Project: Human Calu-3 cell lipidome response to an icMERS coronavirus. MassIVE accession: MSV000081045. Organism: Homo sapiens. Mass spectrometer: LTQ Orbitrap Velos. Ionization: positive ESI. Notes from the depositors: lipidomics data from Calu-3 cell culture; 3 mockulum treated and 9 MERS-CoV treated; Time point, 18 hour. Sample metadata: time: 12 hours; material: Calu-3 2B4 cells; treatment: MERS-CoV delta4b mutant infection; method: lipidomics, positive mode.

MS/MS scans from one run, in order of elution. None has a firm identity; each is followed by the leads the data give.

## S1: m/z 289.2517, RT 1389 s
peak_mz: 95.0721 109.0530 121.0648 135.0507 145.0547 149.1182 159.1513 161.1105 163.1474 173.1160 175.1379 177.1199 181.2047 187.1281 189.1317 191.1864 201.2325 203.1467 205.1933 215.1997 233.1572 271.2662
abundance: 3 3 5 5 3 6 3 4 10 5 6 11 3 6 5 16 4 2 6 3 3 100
Composition C20H33O+; not identified further. This scan alone may not settle the call. Some main peaks are unassigned, so the spectrum may be mixed.

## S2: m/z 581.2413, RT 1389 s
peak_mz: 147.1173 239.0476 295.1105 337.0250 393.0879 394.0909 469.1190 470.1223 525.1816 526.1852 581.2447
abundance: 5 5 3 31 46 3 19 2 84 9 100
Neutral losses: C4H8 to 525.1816. By mass alone: 147.1173 C11H15+. No confident formula. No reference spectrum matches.

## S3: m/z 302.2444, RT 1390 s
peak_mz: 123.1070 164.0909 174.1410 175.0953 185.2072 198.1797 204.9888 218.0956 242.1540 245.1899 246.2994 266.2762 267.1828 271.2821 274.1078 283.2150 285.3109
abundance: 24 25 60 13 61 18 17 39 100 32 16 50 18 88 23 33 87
Composition C18H33NNaO+; not identified further. This ion alone may not settle the call. Some main peaks are unassigned, so the spectrum may be mixed.

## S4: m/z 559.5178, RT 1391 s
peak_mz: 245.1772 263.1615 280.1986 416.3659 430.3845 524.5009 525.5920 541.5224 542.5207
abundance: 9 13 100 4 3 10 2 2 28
Composition C36H67N2O2+; not identified further. This scan alone may not settle the call. Some main peaks are unassigned, so the spectrum may be mixed.

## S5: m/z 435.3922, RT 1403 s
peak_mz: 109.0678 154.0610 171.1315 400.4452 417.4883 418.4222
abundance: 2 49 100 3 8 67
Ion formula probably C27H51N2O2+. This scan alone may not settle the call. Some main peaks are unassigned, so the spectrum may be mixed.

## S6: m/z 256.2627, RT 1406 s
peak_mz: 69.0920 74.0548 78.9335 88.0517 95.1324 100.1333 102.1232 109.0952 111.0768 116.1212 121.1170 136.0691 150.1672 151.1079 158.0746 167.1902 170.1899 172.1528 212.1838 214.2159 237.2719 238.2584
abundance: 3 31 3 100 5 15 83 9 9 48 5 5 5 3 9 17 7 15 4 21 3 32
Ion formula probably C16H34NO+. Some main peaks are unassigned, so the spectrum may be mixed.

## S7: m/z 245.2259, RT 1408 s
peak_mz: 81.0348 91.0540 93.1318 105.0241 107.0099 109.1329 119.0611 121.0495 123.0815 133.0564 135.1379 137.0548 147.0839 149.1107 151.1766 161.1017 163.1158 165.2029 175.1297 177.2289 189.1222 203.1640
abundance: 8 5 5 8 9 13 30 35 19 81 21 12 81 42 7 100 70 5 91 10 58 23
Composition C18H29+; not identified further. This scan alone may not settle the call. Some main peaks are unassigned, so the spectrum may be mixed.

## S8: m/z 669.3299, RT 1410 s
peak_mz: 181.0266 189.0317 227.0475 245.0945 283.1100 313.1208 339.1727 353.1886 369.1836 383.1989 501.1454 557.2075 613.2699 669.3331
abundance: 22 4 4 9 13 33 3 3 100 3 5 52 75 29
Neutral losses: C4H8 to 613.2699. Ranked ion formulas (unconfirmed): C34H55O9P2+ 0.18. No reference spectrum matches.
